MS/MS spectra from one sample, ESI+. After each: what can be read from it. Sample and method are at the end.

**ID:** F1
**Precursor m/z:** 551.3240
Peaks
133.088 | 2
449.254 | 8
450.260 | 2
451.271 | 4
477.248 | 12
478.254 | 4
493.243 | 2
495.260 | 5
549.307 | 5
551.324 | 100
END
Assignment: Ion formula probably C33H44FN2O4+. This scan alone may not settle the call. (p = 0.73). RT = 507 s.
Possible structures for C33H43FN2O4 [M+H]+ (probability): Cc1nc2c(cc(C3CCC(C)(C)CC3)n2C)c(-c2cc(F)c3c(c2C)CCCO3)c1C(OC(C)(C)C)C(=O)O, p=0.27 | other, p=0.73
Assigned peaks: 449.254: C29H34FO3+ (C4H10N2O lost) | 451.271: C31H35N2O+ (C2H9FO3 lost) | 477.248: C30H34FO4+ (C3H10N2 lost) | 551.324: precursor

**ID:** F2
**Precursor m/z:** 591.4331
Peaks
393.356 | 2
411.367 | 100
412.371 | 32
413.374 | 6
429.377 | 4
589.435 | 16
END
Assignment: Ion formula probably C35H59O7+. This scan alone may not settle the call. (p = 0.65). RT = 479 s.
Possible structures for C35H58O7 [M+H]+ (probability): CCC(CCC(C)C1CCC2C3C(=O)C=C4CC(OC5OC(CO)C(O)C(O)C5O)CCC4(C)C3CCC12C)C(C)C, p=0.16 | other, p=0.84
Assigned peaks: 411.367: C29H47O+ (C6H12O6 lost)

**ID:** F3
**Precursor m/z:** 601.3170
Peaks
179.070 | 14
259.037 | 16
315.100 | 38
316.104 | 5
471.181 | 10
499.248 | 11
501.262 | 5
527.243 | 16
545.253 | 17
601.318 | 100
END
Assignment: Ion C28H51NaO10P+, likely [M+Na]+ of C28H51O10P; structure open. This scan alone may not settle the call. (p = 0.77). RT = 494 s.
Assigned peaks: 471.181: C20H33NaO9P+ (C8H18O lost) | 527.243: C24H41NaO9P+ (C4H10O lost) | 545.253: C24H43NaO10P+ (C4H8 lost) | 601.318: precursor

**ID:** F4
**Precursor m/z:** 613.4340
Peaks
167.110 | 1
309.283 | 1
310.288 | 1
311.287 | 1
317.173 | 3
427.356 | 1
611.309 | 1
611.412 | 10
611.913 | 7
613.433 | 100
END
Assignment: Ion formula probably C32H62NaO9+. This ion alone may not settle the call. RT = 512 s

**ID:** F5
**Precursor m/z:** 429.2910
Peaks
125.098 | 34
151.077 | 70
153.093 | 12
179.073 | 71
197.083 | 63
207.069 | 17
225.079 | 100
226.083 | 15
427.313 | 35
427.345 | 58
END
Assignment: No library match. No confident formula. Low-mass fragments fit 125.098 C8H13O+. RT = 473 s

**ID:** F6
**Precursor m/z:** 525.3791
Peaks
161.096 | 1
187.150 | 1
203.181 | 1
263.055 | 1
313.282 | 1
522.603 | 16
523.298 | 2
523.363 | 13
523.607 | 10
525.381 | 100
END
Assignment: Ion formula C28H54NaO7+; adduct and structure open. This scan alone may not settle the call. RT = 515 s

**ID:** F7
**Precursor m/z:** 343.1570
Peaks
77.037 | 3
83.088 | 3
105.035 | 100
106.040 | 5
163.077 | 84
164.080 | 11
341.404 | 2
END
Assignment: Tentatively Di(propylene glycol) dibenzoate, CC(COCC(C)OC(=O)c1ccccc1)OC(=O)c1ccccc1 (C20H22O5, [M+H]+). (p = 0.61). RT = 527 s.
Possible structures for C20H22O5 [M+H]+ (probability): Di(propylene glycol) dibenzoate, CC(COCC(C)OC(=O)c1ccccc1)OC(=O)c1ccccc1, p=0.61 | 2-(2-benzoyloxypropoxy)propyl benzoate, CC(COC(=O)c1ccccc1)OCC(C)OC(=O)c1ccccc1, p=0.11 | 3-(3-benzoyloxypropoxy)propyl benzoate, O=C(OCCCOCCCOC(=O)c1ccccc1)c1ccccc1, p=0.10 | 2-(1-benzoyloxypropan-2-yloxy)propyl benzoate, CC(COC(=O)c1ccccc1)OC(C)COC(=O)c1ccccc1, p=0.09 | other, p=0.09
Assigned peaks: 105.035: C7H5O+ | 163.077: C10H11O2+ (C10H12O3 lost)

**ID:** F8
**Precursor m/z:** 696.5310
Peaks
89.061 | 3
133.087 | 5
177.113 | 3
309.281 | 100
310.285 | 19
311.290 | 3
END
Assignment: [M+NH4]+ of C36H70O11; a weak lead is CCCCCCCCC=CCCCCCCCC(=O)OCCOCCOCCOCCOCCOCCOCCOCCOCCO or something close to it. (p = 0.56). RT = 509 s.
Possible structures for C36H70O11 [M+NH4]+ (probability): CCCCCCCCC=CCCCCCCCC(=O)OCCOCCOCCOCCOCCOCCOCCOCCOCCO, p=0.56 | other, p=0.44
Assigned peaks: 133.087: C6H13O3+ | 309.281: C20H37O2+

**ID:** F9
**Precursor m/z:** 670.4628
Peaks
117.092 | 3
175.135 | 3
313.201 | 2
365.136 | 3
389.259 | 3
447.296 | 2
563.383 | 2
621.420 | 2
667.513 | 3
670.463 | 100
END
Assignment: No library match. No confident formula. RT = 529 s

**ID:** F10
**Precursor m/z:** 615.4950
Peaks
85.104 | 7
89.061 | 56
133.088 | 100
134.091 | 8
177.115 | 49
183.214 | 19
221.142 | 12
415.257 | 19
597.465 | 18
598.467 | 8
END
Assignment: Ion formula probably C37H68NaO5+. This spectrum alone may not be enough to confirm it. Much of the strong signal is not assigned to this ion. RT = 457 s

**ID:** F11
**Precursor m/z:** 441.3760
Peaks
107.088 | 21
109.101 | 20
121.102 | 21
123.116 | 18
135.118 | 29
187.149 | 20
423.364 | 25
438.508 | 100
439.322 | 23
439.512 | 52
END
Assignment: Ion formula C30H49O2+; adduct and structure open. This scan alone may not settle the call. (p = 0.97). RT = 504 s.
Possible structures for C30H52O4 [M+H-2H2O]+ (probability): Protopanaxatriol, CC(C)=CCCC(C)(O)C1CCC2(C)C1C(O)CC1C3(C)CCC(O)C(C)(C)C3C(O)CC12C, p=0.30 | other, p=0.70
Assigned peaks: 107.088: C8H11+ | 109.101: C8H13+ | 121.102: C9H13+ | 123.116: C9H15+ | 135.118: C10H15+ | 187.149: C14H19+ | 423.364: C30H47O+ (H2O lost)

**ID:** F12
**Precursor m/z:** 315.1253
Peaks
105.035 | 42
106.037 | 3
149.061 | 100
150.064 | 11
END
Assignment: Likely Diethylene glycol dibenzoate, O=C(OCCOCCOC(=O)c1ccccc1)c1ccccc1 or a close isomer (C18H18O5, [M+H]+). (p = 0.89). RT = 514 s.
Possible structures for C18H18O5 [M+H]+ (probability): Diethylene glycol dibenzoate, O=C(OCCOCCOC(=O)c1ccccc1)c1ccccc1, p=0.45 | other, p=0.55
Assigned peaks: 105.035: C7H5O+ | 149.061: C9H9O2+ (C9H10O3 lost)

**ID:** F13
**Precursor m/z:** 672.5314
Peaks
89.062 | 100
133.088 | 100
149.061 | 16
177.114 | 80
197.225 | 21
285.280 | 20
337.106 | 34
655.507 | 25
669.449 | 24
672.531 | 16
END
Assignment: Ion C34H74NO11+, likely [M+NH4]+ of C34H70O11; structure open. This scan alone may not settle the call. (p = 0.76). RT = 483 s.
Possible structures for C34H70O11 [M+NH4]+ (probability): CCCCCCCCCCCCCCOCCOCCOCCOCCOCCOCCOCCOCCOCCOCCO, p=0.32 | other, p=0.68
Assigned peaks: 89.062: C4H9O2+ | 133.088: C6H13O3+ | 149.061: C9H9O2+ | 177.114: C8H17O4+ | 197.225: C14H29+ | 285.280: C18H37O2+ | 655.507: C34H71O11+ (NH3 lost) | 672.531: precursor

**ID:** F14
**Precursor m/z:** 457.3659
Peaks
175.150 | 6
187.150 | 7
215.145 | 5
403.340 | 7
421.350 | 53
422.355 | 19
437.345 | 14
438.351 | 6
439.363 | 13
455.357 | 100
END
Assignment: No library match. Ranked ion formulas (unconfirmed): C30H49O3+ (93% of fragment height). RT = 485 s

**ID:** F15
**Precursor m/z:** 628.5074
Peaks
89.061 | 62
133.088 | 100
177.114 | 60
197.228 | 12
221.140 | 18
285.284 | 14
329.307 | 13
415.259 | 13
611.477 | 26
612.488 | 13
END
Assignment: Ion formula probably C32H70NO10+. This scan alone may not settle the call. (p = 0.63). RT = 483 s.
Possible structures for C32H66O10 [M+NH4]+ (probability): CCCCCCCCCCCCCCOCCOCCOCCOCCOCCOCCOCCOCCOCCO, p=0.26 | CCCCCCCCOCCOCCOCCOCCOCCOCCOCCOCCOCCOCCCCCC, p=0.03 | CCCCCCCOCCOCCOCCOCCOCCOCCOCCOCCOCCOCCCCCCC, p=0.03 | other, p=0.68
Assigned peaks: 89.061: C4H9O2+ | 133.088: C6H13O3+ | 177.114: C8H17O4+ | 197.228: C14H29+ | 221.140: C10H21O5+ | 329.307: C20H41O3+ | 415.259: C18H39O10+ | 611.477: C32H67O10+ (NH3 lost)

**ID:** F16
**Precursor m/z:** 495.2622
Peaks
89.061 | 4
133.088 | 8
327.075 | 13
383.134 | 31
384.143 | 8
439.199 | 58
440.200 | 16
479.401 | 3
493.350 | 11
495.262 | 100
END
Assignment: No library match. No confident formula. Neutral losses: C4H8 to 439.199. Low-mass fragments fit 89.061 C4H9O2+. RT = 479 s

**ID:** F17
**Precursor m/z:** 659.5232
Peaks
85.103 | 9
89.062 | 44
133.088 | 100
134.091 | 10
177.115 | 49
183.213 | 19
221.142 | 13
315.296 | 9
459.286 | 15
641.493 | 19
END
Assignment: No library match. No confident formula. Low-mass fragments fit 89.062 C4H9O2+, 85.103 C6H13+. Often a marker: 89.062 (polyethylene glycol unit); isomers are possible. RT = 455 s

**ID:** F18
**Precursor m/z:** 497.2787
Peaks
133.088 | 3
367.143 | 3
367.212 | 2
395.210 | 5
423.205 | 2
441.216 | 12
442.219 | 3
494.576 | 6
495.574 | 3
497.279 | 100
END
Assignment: Ion formula probably C24H42NaO9+. This scan alone may not settle the call. RT = 463 s

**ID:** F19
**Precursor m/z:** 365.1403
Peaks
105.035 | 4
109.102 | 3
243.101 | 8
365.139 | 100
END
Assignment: Ion C20H22NaO5+, likely [M+Na]+ of C20H22O5; structure open. Likely class: Benzene and substituted derivatives. This scan alone may not settle the call. (p = 0.87). RT = 484 s.
Possible structures for C20H22O5 [M+Na]+ (probability): Di(propylene glycol) dibenzoate, CC(COCC(C)OC(=O)c1ccccc1)OC(=O)c1ccccc1, p=0.18 | 2-(2-benzoyloxypropoxy)propyl benzoate, CC(COC(=O)c1ccccc1)OCC(C)OC(=O)c1ccccc1, p=0.14 | 1-(1-benzoyloxypropoxy)propyl benzoate, CCC(OC(=O)c1ccccc1)OC(CC)OC(=O)c1ccccc1, p=0.06 | 3-(3-benzoyloxypropoxy)propyl benzoate, O=C(OCCCOCCCOC(=O)c1ccccc1)c1ccccc1, p=0.03 | other, p=0.59
Assigned peaks: 105.035: C7H5O+ | 109.102: C8H13+ | 365.139: precursor

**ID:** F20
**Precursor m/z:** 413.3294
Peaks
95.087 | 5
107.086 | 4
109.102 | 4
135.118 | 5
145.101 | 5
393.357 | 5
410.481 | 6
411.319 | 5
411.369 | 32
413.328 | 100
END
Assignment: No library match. No confident formula. Low-mass fragments fit 135.118 C10H15+, 95.087 C7H11+. RT = 480 s

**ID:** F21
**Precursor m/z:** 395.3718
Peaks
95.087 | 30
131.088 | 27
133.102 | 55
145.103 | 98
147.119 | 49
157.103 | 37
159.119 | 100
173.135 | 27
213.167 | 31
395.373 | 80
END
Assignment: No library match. Ranked ion formulas (unconfirmed): C29H47+ (68% of fragment height). Low-mass fragments fit 95.087 C7H11+. RT = 466 s

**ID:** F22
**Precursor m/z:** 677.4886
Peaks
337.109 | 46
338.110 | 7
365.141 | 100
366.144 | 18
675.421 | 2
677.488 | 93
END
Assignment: Ion formula probably C34H70NaO11+. This ion alone may not settle the call. RT = 483 s

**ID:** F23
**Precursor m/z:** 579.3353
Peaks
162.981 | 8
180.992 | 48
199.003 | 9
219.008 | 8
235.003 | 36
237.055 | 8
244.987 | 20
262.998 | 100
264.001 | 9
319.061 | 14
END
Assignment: Ion formula probably C28H52O10P+. This scan alone may not settle the call. RT = 494 s

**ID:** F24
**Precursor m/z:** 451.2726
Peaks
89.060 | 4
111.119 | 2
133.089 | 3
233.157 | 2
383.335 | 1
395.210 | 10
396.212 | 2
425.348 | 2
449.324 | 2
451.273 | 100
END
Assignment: Ion formula probably C23H40NaO7+. This ion alone may not settle the call. RT = 473 s

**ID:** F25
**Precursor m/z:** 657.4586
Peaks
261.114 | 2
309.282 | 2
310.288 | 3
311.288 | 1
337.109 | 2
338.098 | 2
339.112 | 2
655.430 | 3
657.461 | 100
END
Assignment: Ion formula probably C34H66NaO10+. This scan alone may not settle the call. RT = 512 s

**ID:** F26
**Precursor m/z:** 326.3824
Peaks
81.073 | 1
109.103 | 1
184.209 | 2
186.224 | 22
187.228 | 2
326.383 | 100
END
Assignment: Ion formula probably C22H48N+. This scan alone may not settle the call. RT = 476 s

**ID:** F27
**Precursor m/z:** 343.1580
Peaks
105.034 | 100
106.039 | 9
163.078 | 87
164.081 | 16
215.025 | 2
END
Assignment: Ion formula C20H23O5+; adduct and structure open. This scan alone may not settle the call. Much of the strong signal is not assigned to this ion. RT = 478 s

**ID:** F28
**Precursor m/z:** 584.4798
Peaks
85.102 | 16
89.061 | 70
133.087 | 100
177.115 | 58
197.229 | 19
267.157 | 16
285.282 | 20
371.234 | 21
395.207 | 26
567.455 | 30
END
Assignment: Ion formula probably C30H66NO9+. This scan alone may not settle the call. (p = 0.68). RT = 485 s.
Assigned peaks: 85.102: C6H13+ | 89.061: C4H9O2+ | 133.087: C6H13O3+ | 197.229: C14H29+ | 267.157: C15H23O4+ | 285.282: C18H37O2+

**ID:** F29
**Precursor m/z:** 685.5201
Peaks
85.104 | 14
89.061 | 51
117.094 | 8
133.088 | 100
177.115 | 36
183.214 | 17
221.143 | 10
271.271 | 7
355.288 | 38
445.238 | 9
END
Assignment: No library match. No confident formula. Low-mass fragments fit 89.061 C4H9O2+. Often a marker: 89.061 (polyethylene glycol unit); isomers are possible. RT = 454 s

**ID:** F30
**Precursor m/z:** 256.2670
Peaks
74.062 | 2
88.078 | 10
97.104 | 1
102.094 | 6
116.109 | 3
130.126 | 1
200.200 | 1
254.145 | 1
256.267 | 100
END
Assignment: Ion formula C16H34NO+; adduct and structure open. This scan alone may not settle the call. RT = 468 s

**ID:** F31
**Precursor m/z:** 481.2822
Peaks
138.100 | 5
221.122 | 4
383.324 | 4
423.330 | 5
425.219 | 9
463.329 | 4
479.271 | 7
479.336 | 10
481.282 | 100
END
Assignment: Ion formula probably C32H37N2O2+. This scan alone may not settle the call. RT = 496 s

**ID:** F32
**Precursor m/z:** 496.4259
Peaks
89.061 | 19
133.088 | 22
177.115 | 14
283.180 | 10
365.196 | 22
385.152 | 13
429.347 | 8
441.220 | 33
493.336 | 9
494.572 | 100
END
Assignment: Ion formula probably C26H58NO7+. This scan alone may not settle the call. Much of the strong signal is not assigned to this ion. RT = 488 s

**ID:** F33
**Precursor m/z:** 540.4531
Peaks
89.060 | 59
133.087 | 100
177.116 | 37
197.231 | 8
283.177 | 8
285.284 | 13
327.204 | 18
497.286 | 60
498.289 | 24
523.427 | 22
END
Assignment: Ion formula C28H62NO8+; adduct and structure open. Likely class: Organooxygen compounds. This scan alone may not settle the call. (p = 0.92). RT = 486 s.
Assigned peaks: 283.177: C12H27O7+ | 327.204: C14H31O8+ | 523.427: C28H59O8+ (NH3 lost)

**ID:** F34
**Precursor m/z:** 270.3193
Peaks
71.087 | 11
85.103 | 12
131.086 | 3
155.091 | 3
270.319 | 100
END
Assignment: Ion formula C18H40N+; adduct and structure open. This scan alone may not settle the call. RT = 469 s

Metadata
Species: Homo sapiens
Acquired on: maXis
Preparation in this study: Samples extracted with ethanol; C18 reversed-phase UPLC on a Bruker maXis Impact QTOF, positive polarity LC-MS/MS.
Method: C18 RP-UPLC maXis Impact positive mode
Clinical group: healthy late preterm infant
Material: oral cavity swab
